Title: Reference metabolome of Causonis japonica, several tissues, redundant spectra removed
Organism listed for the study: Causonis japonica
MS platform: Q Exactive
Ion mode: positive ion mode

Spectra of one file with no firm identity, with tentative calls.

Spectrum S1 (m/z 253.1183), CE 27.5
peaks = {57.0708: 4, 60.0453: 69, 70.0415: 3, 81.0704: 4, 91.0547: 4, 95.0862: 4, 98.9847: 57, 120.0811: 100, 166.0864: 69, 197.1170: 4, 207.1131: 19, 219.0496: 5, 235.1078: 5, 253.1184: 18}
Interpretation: Tentatively Ser-phe, NC(CO)C(=O)NC(Cc1ccccc1)C(=O)O or a related isomer (C12H16N2O4, [M+H]+).
Ranked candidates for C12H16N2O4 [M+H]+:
Ser-phe, NC(CO)C(=O)NC(Cc1ccccc1)C(=O)O: 58%
other: 42%
Peak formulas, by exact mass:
60.0453 C2H6NO+ (loss of C10H11NO3)
95.0862 C7H11+ (loss of C5H6N2O4)
120.0811 C8H10N+ (loss of C4H7NO4)
166.0864 C9H12NO2+ (loss of C3H5NO2)
207.1131 C11H15N2O2+ (loss of CH2O2)
235.1078 C12H15N2O3+ (loss of H2O)
253.1184 precursor

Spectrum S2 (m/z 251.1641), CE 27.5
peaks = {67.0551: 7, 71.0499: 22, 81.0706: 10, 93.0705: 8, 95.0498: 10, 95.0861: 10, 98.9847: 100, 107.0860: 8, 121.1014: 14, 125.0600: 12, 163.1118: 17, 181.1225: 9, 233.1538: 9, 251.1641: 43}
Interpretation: Ion C15H23O3+, likely [M+H]+ of C15H22O3; structure open.

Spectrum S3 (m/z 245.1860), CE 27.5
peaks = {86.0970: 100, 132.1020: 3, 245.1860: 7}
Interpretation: Tentatively Leucylleucine, CC(C)CC(N)C(=O)NC(CC(C)C)C(=O)O or a related isomer (C12H24N2O3, [M+H]+). Likely class: Carboxylic acids and derivatives.
Ranked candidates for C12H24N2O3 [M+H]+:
Leucylleucine, CC(C)CC(N)C(=O)NC(CC(C)C)C(=O)O: 53%
H-Leu-Ile-OH, CCC(C)C(NC(=O)C(N)CC(C)C)C(=O)O: 7%
H-Ile-Leu-OH, CCC(C)C(N)C(=O)NC(CC(C)C)C(=O)O: 4%
other: 36%
Peak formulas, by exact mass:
86.0970 C5H12N+ (loss of C7H13NO3)
245.1860 precursor

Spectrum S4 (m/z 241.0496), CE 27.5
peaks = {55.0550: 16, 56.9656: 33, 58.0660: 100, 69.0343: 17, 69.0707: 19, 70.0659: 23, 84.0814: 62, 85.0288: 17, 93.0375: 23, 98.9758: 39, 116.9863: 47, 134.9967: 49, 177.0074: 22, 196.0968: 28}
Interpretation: Reads as calcium adduct ion (CaC8H13N2O4+).

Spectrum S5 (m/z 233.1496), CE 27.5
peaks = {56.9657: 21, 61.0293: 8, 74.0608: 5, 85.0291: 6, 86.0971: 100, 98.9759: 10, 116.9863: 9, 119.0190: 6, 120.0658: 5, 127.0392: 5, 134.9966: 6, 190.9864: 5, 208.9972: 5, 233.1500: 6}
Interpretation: Ion C10H21N2O4+, likely [M+H]+ of C10H20N2O4; structure open. Likely class: Carboxylic acids and derivatives.
Peak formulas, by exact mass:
61.0293 C2H5O2+ (loss of C8H16N2O2)
74.0608 C3H8NO+ (loss of C7H13NO3)
85.0291 C4H5O2+ (loss of C6H16N2O2)
86.0971 C5H12N+ (loss of C5H9NO4)
120.0658 C4H10NO3+ (loss of C6H11NO)
127.0392 C6H7O3+ (loss of C4H14N2O)
233.1500 precursor

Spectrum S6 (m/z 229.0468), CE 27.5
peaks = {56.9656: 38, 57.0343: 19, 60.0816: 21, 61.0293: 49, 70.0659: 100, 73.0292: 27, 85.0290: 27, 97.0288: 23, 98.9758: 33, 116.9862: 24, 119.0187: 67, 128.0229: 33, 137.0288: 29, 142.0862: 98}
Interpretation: By mass alone: 97.0288 C5H5O2+, 85.0290 C4H5O2+, 73.0292 C3H5O2+, 70.0659 C4H8N+. Commonly read as 85.0290 (the acylcarnitine marker), 70.0659 (proline immonium), though other structures fit. Formula: undetermined. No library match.

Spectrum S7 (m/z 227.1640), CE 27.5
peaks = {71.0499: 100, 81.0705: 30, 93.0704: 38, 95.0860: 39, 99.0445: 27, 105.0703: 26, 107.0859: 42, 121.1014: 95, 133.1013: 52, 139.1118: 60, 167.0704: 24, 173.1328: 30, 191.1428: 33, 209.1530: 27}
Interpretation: Precursor loses H2O to 209.1530, 2 H2O to 191.1428, 3 H2O to 173.1328. By mass alone: 139.1118 C9H15O+, 121.1014 C9H13+, 107.0859 C8H11+, 99.0445 C5H7O2+, 95.0860 C7H11+, 93.0704 C7H9+, 81.0705 C6H9+, 71.0499 C4H7O+. Formula: undetermined. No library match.

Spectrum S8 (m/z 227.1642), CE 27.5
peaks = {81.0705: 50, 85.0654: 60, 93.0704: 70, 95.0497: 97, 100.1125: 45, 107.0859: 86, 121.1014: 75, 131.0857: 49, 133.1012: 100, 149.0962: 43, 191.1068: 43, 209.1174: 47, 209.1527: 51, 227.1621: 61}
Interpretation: By mass alone: 121.1014 C9H13+, 107.0859 C8H11+, 95.0497 C6H7O+, 93.0704 C7H9+, 85.0654 C5H9O+, 81.0705 C6H9+. Formula: undetermined. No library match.
